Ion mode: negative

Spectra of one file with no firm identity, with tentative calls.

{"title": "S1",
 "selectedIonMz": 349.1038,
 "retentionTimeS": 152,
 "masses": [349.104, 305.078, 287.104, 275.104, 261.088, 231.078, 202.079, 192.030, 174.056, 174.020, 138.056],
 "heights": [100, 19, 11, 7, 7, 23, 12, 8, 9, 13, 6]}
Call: C16H17N2O7-; most likely C16H18N2O7 as [M-H]-. No structure assigned.
Annotated peaks: 349.104 = precursor; 305.078 = C14H13N2O6-; 287.104 = C15H15N2O4-; 275.104 = C14H15N2O4-; 261.088 = C13H13N2O4-; 231.078 = C12H11N2O3-; 192.030 = C9H6NO4-; 174.056 = C10H8NO2-; 138.056 = C7H8NO2-

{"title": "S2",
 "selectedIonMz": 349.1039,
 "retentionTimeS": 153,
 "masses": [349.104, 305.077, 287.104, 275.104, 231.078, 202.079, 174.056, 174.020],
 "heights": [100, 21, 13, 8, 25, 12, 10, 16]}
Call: C16H17N2O7-; most likely C16H18N2O7 as [M-H]-. No structure assigned.
Annotated peaks: 349.104 = precursor; 305.077 = C14H13N2O6-; 287.104 = C15H15N2O4-; 275.104 = C14H15N2O4-; 231.078 = C12H11N2O3-; 174.056 = C10H8NO2-

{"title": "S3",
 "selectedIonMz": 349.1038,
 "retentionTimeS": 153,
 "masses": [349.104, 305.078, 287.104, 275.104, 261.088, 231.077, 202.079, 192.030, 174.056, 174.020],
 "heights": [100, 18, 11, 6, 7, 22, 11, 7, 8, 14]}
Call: C16H17N2O7-; most likely C16H18N2O7 as [M-H]-. No structure assigned.
Annotated peaks: 349.104 = precursor; 305.078 = C14H13N2O6-; 287.104 = C15H15N2O4-; 275.104 = C14H15N2O4-; 261.088 = C13H13N2O4-; 231.077 = C12H11N2O3-; 192.030 = C9H6NO4-; 174.056 = C10H8NO2-

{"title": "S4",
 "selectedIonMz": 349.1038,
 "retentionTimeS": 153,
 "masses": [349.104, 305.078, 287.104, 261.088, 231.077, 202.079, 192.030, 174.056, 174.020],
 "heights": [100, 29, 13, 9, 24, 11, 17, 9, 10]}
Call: C16H17N2O7-; most likely C16H18N2O7 as [M-H]-. No structure assigned.
Annotated peaks: 349.104 = precursor; 305.078 = C14H13N2O6-; 287.104 = C15H15N2O4-; 261.088 = C13H13N2O4-; 231.077 = C12H11N2O3-; 192.030 = C9H6NO4-; 174.056 = C10H8NO2-

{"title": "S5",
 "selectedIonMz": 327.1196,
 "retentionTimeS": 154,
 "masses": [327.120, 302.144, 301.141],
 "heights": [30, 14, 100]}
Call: Ion formula C14H19N2O7-; adduct and structure open. A better scan would help confirm this. Much of the strong signal is not assigned to this ion.

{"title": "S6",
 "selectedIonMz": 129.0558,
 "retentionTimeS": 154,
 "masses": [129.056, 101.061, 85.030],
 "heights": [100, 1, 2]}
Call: Ion formula C6H9O3-; adduct and structure open. A better scan would help confirm this.
Annotated peaks: 129.056 = precursor; 101.061 = C5H9O2-; 85.030 = C4H5O2-

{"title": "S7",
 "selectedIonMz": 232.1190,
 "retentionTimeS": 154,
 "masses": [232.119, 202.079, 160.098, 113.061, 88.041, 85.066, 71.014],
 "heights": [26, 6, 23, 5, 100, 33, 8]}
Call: C10H18NO5-; most likely C10H19NO5 as [M-H]-. No structure assigned.
Annotated peaks: 232.119 = precursor; 160.098 = C7H14NO3-; 113.061 = C6H9O2-; 88.041 = C3H6NO2-; 85.066 = C5H9O-; 71.014 = C3H3O2-
Candidates for C10H19NO5 [M-H]-, with the chance of each: CC(C)(CCO)C(O)C(=O)NCCC(=O)O 0.24; CC(O)C(C)(C)C(O)C(=O)NCCC(=O)O 0.05; CCC(C)(CO)C(O)C(=O)NCCC(=O)O (in silico) 0.05; not listed 0.66

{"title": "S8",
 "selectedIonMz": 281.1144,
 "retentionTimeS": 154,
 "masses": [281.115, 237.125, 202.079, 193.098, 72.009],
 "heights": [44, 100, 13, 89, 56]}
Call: C13H17N2O5-; most likely C13H18N2O5 as [M-H]-. No structure assigned.
Annotated peaks: 281.115 = precursor; 237.125 = C12H17N2O3-; 193.098 = C10H13N2O2-; 72.009 = C2H2NO2-
Candidates for C13H18N2O5 [M-H]-, with the chance of each: CC(O)C1C(=O)N2C(OC(=O)O)=C3C(N)CCCC3C12 0.06; tyrosylthreonine, CC(O)C(NC(=O)C(N)Cc1ccc(O)cc1)C(=O)O 0.05; NC(Cc1ccc(N(CCO)CC(=O)O)cc1)C(=O)O (in silico) 0.03; CC(O)C1C(=O)N2C(C(=O)O)=C(C3COCCN3)CC12 0.03; not listed 0.83

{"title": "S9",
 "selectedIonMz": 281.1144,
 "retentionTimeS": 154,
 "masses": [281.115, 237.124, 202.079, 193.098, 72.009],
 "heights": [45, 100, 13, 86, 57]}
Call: C13H17N2O5-; most likely C13H18N2O5 as [M-H]-. No structure assigned.
Annotated peaks: 281.115 = precursor; 237.124 = C12H17N2O3-; 193.098 = C10H13N2O2-; 72.009 = C2H2NO2-
Candidates for C13H18N2O5 [M-H]-, with the chance of each: CC(O)C1C(=O)N2C(OC(=O)O)=C3C(N)CCCC3C12 0.06; tyrosylthreonine, CC(O)C(NC(=O)C(N)Cc1ccc(O)cc1)C(=O)O 0.05; NC(Cc1ccc(N(CCO)CC(=O)O)cc1)C(=O)O (in silico) 0.03; CC(O)C1C(=O)N2C(C(=O)O)=C(C3COCCN3)CC12 0.03; not listed 0.83

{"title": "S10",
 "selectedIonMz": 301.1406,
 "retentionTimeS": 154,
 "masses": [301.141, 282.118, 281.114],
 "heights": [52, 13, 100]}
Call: Ion formula C13H21N2O6-; adduct and structure open. A better scan would help confirm this.

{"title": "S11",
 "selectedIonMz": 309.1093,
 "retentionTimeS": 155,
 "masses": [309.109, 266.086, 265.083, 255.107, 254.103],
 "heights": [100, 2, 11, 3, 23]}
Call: C14H17N2O6-; most likely C14H18N2O6 as [M-H]-. No structure assigned.
Annotated peaks: 309.109 = precursor; 265.083 = C12H13N2O5-; 254.103 = C12H16NO5-
Candidates for C14H18N2O6 [M-H]-, with the chance of each: 3-formyl-tyrosinyl-threonine, CC(O)C(NC(=O)C(N)Cc1ccc(O)c(C=O)c1)C(=O)O 0.10; not listed 0.90

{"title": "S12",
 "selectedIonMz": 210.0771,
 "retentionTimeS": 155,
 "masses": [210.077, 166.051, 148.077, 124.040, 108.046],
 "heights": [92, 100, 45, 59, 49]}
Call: C10H12NO4-; most likely C10H13NO4 as [M-H]-. No structure assigned.
Annotated peaks: 210.077 = precursor; 166.051 = C8H8NO3-; 148.077 = C9H10NO-; 124.040 = C6H6NO2-; 108.046 = C6H6NO-
Candidates for C10H13NO4 [M-H]-, with the chance of each: 3-hydroxy-2-(4-hydroxyanilino)butanoic acid, CC(O)C(Nc1ccc(O)cc1)C(=O)O 0.06; CC(O)C1C(=O)N2C(C(=O)O)=CC(C)C12 0.04; not listed 0.90

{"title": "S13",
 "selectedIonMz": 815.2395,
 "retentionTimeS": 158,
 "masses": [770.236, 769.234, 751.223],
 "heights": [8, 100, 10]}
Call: Tentative composition C39H43O19-.
Annotated peaks: 769.234 = C38H41O17-; 751.223 = C38H39O16-

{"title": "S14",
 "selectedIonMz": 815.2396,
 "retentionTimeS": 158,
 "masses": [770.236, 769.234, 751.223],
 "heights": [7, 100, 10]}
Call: Tentative composition C39H43O19-.
Annotated peaks: 769.234 = C38H41O17-; 751.223 = C38H39O16-

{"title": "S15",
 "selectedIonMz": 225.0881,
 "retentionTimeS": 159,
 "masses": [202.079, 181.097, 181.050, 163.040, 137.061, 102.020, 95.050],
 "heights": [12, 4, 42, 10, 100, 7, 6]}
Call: Tentative composition C10H13N2O4-.
Annotated peaks: 181.050 = C9H9O4-; 163.040 = C9H7O3-; 137.061 = C8H9O2-; 102.020 = C3H4NO3-; 95.050 = C6H7O-
Candidates for C10H14N2O4 [M-H]-, with the chance of each: Carbidopa, CC(Cc1ccc(O)c(O)c1)(NN)C(=O)O 0.22; Valofane, C=CCC1(C(=O)NC(N)=O)CC(C)OC1=O 0.03; not listed 0.75

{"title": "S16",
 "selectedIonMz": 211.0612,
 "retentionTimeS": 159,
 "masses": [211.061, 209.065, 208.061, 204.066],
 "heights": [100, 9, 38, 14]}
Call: Tentative composition C10H11O5-.

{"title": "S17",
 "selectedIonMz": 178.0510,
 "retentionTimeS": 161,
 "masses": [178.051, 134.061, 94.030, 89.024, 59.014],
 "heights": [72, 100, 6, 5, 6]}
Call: Likely Hippuric acid, O=C(O)CNC(=O)c1ccccc1 (C9H9NO3, [M-H]-).
Annotated peaks: 178.051 = precursor; 134.061 = C8H8NO-; 94.030 = C5H4NO-; 89.024 = C3H5O3-; 59.014 = C2H3O2- acetate or sugar cross-ring ion
Candidates for C9H9NO3 [M-H]-, with the chance of each: Hippuric acid, O=C(O)CNC(=O)c1ccccc1 0.75; not listed 0.25

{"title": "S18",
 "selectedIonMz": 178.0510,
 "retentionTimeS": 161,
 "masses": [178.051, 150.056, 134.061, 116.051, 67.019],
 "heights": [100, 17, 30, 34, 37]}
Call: C9H8NO3-; most likely C9H9NO3 as [M-H]-. No structure assigned.
Annotated peaks: 178.051 = precursor; 150.056 = C8H8NO2-; 134.061 = C8H8NO-; 116.051 = C8H6N-; 67.019 = C4H3O-

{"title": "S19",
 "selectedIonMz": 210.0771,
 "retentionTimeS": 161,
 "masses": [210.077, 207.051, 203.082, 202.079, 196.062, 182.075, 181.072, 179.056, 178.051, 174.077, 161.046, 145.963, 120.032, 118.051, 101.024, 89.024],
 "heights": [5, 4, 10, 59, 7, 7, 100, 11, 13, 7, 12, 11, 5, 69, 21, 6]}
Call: Ion formula C10H12NO4-; adduct and structure open. A better scan would help confirm this. Much of the strong signal is not assigned to this ion.

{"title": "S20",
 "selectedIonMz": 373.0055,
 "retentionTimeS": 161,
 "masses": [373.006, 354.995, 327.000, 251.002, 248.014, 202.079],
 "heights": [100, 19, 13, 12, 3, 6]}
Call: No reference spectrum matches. Tentative formulas, best first: C17H10ClN2O4S- (100% of fragment height); C14H13O8S2- (84% of fragment height). Under C17H10ClN2O4S-: assigned ions: 354.995 C17H8ClN2O3S-, 327.000 C16H8ClN2O2S-. Neutral losses: H2O to 354.995, CH2O2 to 327.000.

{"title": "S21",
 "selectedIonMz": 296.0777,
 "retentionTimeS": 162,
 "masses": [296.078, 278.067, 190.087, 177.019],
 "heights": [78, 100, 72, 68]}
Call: C13H14NO7-; most likely C13H15NO7 as [M-H]-. No structure assigned.
Annotated peaks: 296.078 = precursor; 278.067 = C13H12NO6-; 190.087 = C11H12NO2-; 177.019 = C9H5O4-

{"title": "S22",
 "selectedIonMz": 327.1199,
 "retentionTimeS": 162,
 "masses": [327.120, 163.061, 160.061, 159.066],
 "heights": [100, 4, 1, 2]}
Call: Tentative composition C14H19N2O7-. A better scan would help confirm this.
Annotated peaks: 327.120 = precursor; 163.061 = C6H11O5-; 160.061 = C6H10NO4-; 159.066 = C7H11O4-

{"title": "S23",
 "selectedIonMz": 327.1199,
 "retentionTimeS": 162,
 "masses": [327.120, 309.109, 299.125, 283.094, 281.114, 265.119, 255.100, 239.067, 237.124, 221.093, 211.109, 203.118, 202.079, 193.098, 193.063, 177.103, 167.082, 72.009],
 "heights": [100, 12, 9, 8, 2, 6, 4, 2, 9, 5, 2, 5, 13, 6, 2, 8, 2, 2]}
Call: Tentative composition C14H19N2O7-.
Annotated peaks: 327.120 = precursor; 309.109 = C14H17N2O6-; 299.125 = C13H19N2O6-; 283.094 = C12H15N2O6-; 281.114 = C13H17N2O5-; 265.119 = C13H17N2O4-; 255.100 = C11H15N2O5-; 239.067 = C10H11N2O5-; 237.124 = C12H17N2O3-; 221.093 = C11H13N2O3-; 211.109 = C10H15N2O3-; 203.118 = C12H15N2O-; 193.098 = C10H13N2O2-; 193.063 = C9H9N2O3-; 177.103 = C10H13N2O-; 167.082 = C8H11N2O2-; 72.009 = C2H2NO2-

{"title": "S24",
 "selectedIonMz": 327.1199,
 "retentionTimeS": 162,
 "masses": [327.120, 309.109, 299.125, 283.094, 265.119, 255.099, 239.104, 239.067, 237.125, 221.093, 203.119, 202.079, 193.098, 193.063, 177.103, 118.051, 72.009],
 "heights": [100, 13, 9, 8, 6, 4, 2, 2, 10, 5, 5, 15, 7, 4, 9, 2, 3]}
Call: Tentative composition C14H19N2O7-.
Annotated peaks: 327.120 = precursor; 309.109 = C14H17N2O6-; 299.125 = C13H19N2O6-; 283.094 = C12H15N2O6-; 265.119 = C13H17N2O4-; 255.099 = C11H15N2O5-; 239.104 = C11H15N2O4-; 239.067 = C10H11N2O5-; 237.125 = C12H17N2O3-; 221.093 = C11H13N2O3-; 203.119 = C12H15N2O-; 193.098 = C10H13N2O2-; 177.103 = C10H13N2O-; 118.051 = C4H8NO3-; 72.009 = C2H2NO2-

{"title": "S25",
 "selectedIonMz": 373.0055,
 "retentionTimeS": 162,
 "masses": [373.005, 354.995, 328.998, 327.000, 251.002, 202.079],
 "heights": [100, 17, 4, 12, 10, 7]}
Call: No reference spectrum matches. Tentative formulas, best first: C17H10ClN2O4S- (87% of fragment height); C14H13O8S2- (70% of fragment height). Under C17H10ClN2O4S-: fragments: 354.995 C17H8ClN2O3S-, 327.000 C16H8ClN2O2S-. Neutral losses: H2O to 354.995, CH2O2 to 327.000.
